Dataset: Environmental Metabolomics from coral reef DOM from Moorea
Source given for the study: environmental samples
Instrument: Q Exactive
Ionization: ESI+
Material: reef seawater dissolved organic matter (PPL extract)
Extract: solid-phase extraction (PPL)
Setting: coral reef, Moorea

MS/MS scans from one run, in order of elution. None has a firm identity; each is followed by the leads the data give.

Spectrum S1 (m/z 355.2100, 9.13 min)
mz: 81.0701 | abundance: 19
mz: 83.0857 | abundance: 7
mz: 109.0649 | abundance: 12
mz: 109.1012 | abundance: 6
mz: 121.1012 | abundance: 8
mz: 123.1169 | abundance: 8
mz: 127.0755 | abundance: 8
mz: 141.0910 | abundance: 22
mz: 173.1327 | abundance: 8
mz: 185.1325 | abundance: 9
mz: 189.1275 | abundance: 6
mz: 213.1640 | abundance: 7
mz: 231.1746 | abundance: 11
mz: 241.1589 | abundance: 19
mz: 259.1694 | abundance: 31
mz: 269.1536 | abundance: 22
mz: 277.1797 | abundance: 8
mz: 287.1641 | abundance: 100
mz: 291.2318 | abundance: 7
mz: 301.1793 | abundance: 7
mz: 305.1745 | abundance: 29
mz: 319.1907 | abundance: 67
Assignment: Best ion formula, uncertain: C19H31O6+. Another ion of the same compound would help confirm this.
Fragment ions: 319.1907 = C19H27O4+ (loss of 2 H2O); 305.1745 = C18H25O4+ (loss of CH6O2); 301.1793 = C19H25O3+ (loss of 3 H2O); 287.1641 = C18H23O3+ (loss of CH8O3); 277.1797 = C17H25O3+ (loss of C2H6O3); 269.1536 = C18H21O2+ (loss of CH10O4); 259.1694 = C17H23O2+ (loss of C2H8O4); 241.1589 = C17H21O+ (loss of C2H10O5); 231.1746 = C16H23O+ (loss of C3H8O5); 213.1640 = C16H21+ (loss of C3H10O6); 189.1275 = C13H17O+ (loss of C6H14O5); 185.1325 = C14H17+ (loss of C5H14O6); 173.1327 = C13H17+ (loss of C6H14O6); 141.0910 = C8H13O2+; 127.0755 = C7H11O2+; 109.1012 = C8H13+; 109.0649 = C7H9O+; 83.0857 = C6H11+; 81.0701 = C6H9+

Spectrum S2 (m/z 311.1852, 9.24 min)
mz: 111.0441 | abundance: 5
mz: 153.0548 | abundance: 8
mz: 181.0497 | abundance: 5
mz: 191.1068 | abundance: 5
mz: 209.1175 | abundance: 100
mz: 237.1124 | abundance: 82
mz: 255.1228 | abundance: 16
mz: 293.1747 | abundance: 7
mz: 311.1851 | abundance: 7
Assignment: Best ion formula, uncertain: C17H27O5+.
Fragment ions: 311.1851 = C17H27O5+ (precursor); 293.1747 = C17H25O4+ (loss of H2O); 255.1228 = C13H19O5+ (loss of C4H8); 237.1124 = C13H17O4+ (loss of C4H10O); 209.1175 = C12H17O3+ (loss of C5H10O2); 191.1068 = C12H15O2+ (loss of C5H12O3); 181.0497 = C9H9O4+ (loss of C8H18O); 153.0548 = C8H9O3+ (loss of C9H18O2); 111.0441 = C6H7O2+

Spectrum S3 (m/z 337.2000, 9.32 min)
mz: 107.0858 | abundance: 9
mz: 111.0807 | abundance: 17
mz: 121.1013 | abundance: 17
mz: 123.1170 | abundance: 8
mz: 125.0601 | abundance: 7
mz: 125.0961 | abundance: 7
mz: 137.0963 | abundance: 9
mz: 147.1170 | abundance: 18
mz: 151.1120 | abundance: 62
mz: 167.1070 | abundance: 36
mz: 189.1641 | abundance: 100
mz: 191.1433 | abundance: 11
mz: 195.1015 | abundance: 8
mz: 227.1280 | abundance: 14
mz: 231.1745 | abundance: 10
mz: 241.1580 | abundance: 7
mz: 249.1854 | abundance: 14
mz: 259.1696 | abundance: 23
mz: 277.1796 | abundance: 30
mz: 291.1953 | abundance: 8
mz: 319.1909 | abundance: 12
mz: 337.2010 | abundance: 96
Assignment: Best ion formula, uncertain: C19H29O5+.
Fragment ions: 337.2010 = C19H29O5+ (precursor); 319.1909 = C19H27O4+ (loss of H2O); 291.1953 = C18H27O3+ (loss of CH2O2); 277.1796 = C17H25O3+ (loss of C2H4O2); 259.1696 = C17H23O2+ (loss of C2H6O3); 249.1854 = C16H25O2+ (loss of C3H4O3); 241.1580 = C17H21O+ (loss of C2H8O4); 231.1745 = C16H23O+ (loss of C3H6O4); 227.1280 = C12H19O4+ (loss of C7H10O); 195.1015 = C11H15O3+ (loss of C8H14O2); 191.1433 = C13H19O+ (loss of C6H10O4); 189.1641 = C14H21+ (loss of C5H8O5); 167.1070 = C10H15O2+ (loss of C9H14O3); 147.1170 = C11H15+ (loss of C8H14O5); 137.0963 = C9H13O+; 125.0961 = C8H13O+; 125.0601 = C7H9O2+; 111.0807 = C7H11O+; 107.0858 = C8H11+

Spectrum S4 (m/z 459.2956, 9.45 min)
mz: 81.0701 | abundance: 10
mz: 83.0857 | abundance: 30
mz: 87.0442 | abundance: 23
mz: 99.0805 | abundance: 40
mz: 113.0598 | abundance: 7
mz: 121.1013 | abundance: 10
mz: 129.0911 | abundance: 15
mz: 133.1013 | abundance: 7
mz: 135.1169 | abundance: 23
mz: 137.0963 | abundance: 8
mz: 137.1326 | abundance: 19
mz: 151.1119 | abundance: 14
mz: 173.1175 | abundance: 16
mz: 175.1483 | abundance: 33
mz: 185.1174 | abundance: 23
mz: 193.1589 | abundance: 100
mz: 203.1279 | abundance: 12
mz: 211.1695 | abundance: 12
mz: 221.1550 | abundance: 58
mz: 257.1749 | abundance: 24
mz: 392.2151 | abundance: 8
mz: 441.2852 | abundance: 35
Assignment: Best ion formula, uncertain: C24H43O8+.
Fragment ions: 441.2852 = C24H41O7+ (loss of H2O); 257.1749 = C14H25O4+; 211.1695 = C13H23O2+; 203.1279 = C10H19O4+; 193.1589 = C13H21O+; 185.1174 = C10H17O3+; 175.1483 = C13H19+; 173.1175 = C9H17O3+; 137.1326 = C10H17+; 137.0963 = C9H13O+; 133.1013 = C10H13+; 129.0911 = C7H13O2+; 113.0598 = C6H9O2+; 99.0805 = C6H11O+; 87.0442 = C4H7O2+; 83.0857 = C6H11+; 81.0701 = C6H9+

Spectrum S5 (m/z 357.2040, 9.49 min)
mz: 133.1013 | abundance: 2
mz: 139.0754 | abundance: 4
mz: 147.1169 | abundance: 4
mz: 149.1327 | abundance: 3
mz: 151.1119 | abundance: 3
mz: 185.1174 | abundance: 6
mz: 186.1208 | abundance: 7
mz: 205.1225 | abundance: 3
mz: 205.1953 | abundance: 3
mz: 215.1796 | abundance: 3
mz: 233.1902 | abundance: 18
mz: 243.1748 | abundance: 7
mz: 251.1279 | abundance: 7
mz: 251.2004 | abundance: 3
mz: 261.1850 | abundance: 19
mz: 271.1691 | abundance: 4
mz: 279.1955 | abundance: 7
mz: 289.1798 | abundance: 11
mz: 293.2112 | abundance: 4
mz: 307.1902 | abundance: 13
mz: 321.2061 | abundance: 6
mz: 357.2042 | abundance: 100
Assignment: Best ion formula, uncertain: C20H30NaO4+.
Fragment ions: 357.2042 = C20H30NaO4+ (precursor); 321.2061 = C19H29O4+ (loss of CHNa); 307.1902 = C18H27O4+ (loss of C2H3Na); 293.2112 = C18H29O3+ (loss of C2HNaO); 289.1798 = C18H25O3+ (loss of C2H5NaO); 279.1955 = C17H27O3+ (loss of C3H3NaO); 271.1691 = C18H23O2+ (loss of C2H7NaO2); 261.1850 = C17H25O2+ (loss of C3H5NaO2); 251.2004 = C16H27O2+ (loss of C4H3NaO2); 251.1279 = C14H19O4+ (loss of C6H11Na); 243.1748 = C17H23O+ (loss of C3H7NaO3); 233.1902 = C16H25O+ (loss of C4H5NaO3); 215.1796 = C16H23+ (loss of C4H7NaO4); 205.1953 = C15H25+ (loss of C5H5NaO4); 205.1225 = C13H17O2+ (loss of C7H13NaO2); 185.1174 = C10H17O3+ (loss of C10H13NaO); 149.1327 = C11H17+; 147.1169 = C11H15+; 139.0754 = C8H11O2+; 133.1013 = C10H13+

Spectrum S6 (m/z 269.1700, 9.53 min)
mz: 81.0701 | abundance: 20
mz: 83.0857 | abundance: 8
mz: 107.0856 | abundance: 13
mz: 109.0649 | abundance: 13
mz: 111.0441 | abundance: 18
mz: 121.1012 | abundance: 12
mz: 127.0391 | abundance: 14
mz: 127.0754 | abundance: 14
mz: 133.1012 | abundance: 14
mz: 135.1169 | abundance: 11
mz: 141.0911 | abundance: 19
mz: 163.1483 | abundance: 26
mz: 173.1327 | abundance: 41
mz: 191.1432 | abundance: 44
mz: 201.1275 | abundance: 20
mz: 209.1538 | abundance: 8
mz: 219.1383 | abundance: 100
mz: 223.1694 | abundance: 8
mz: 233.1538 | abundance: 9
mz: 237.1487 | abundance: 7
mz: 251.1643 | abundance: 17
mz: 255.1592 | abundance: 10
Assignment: By mass alone: 163.1483 C12H19+, 133.1012 C10H13+, 109.0649 C7H9O+, 107.0856 C8H11+, 83.0857 C6H11+, 81.0701 C6H9+. No formula scored well. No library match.

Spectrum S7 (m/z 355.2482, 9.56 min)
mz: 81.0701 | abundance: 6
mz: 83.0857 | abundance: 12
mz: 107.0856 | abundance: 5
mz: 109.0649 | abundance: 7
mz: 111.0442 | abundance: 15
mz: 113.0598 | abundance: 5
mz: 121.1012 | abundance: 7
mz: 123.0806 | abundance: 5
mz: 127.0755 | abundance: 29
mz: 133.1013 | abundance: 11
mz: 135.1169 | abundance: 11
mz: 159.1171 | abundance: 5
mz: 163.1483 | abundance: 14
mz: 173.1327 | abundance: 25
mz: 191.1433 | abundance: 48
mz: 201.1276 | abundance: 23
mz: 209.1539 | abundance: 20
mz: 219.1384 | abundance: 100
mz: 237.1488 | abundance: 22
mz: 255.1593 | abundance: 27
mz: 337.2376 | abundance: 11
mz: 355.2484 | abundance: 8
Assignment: Ion C20H35O5+, likely [M+H]+ of C20H34O5; structure open.
Fragment ions: 355.2484 = C20H35O5+ (precursor); 337.2376 = C20H33O4+ (loss of H2O); 255.1593 = C14H23O4+ (loss of C6H12O); 237.1488 = C14H21O3+ (loss of C6H14O2); 209.1539 = C13H21O2+ (loss of C7H14O3); 191.1433 = C13H19O+ (loss of C7H16O4); 173.1327 = C13H17+ (loss of C7H18O5); 163.1483 = C12H19+ (loss of C8H16O5); 159.1171 = C12H15+ (loss of C8H20O5); 133.1013 = C10H13+; 127.0755 = C7H11O2+; 123.0806 = C8H11O+; 113.0598 = C6H9O2+; 111.0442 = C6H7O2+; 109.0649 = C7H9O+; 107.0856 = C8H11+; 83.0857 = C6H11+; 81.0701 = C6H9+

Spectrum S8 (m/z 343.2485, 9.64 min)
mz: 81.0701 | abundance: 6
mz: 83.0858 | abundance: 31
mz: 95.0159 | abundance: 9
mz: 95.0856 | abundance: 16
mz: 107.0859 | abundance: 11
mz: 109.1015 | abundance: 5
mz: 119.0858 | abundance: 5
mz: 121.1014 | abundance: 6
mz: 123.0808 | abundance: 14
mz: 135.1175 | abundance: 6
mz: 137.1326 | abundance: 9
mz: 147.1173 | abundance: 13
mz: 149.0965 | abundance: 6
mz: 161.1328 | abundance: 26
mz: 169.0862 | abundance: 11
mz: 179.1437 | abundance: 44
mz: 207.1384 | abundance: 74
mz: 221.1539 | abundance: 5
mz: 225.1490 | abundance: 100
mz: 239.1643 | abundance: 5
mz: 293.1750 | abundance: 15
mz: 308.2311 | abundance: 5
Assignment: Best ion formula, uncertain: C19H35O5+.
Fragment ions: 239.1643 = C14H23O3+ (loss of C5H12O2); 225.1490 = C13H21O3+ (loss of C6H14O2); 179.1437 = C12H19O+ (loss of C7H16O4); 169.0862 = C9H13O3+ (loss of C10H22O2); 161.1328 = C12H17+ (loss of C7H18O5); 149.0965 = C10H13O+ (loss of C9H22O4); 147.1173 = C11H15+ (loss of C8H20O5); 137.1326 = C10H17+; 123.0808 = C8H11O+; 119.0858 = C9H11+; 109.1015 = C8H13+; 107.0859 = C8H11+; 95.0856 = C7H11+; 83.0858 = C6H11+; 81.0701 = C6H9+
